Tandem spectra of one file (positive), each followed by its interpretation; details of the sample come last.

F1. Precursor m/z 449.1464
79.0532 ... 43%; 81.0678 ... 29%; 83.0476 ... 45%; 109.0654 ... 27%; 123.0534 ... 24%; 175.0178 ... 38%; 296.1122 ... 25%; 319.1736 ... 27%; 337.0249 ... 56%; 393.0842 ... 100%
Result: Losses from the precursor: C4H8 to 393.0842. RT = 2.7 min

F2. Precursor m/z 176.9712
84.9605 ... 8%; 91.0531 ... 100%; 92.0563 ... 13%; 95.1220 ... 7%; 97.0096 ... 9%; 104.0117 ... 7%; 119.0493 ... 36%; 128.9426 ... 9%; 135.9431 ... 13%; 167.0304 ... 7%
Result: Not annotated. RT = 0.3 min

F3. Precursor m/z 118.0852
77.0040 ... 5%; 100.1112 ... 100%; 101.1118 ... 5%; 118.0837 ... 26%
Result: Tentative composition C5H12NO2+. This scan alone may not settle the call. RT = 0.3 min

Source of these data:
Mass spectrometer: maXis
Run type: blank
Project: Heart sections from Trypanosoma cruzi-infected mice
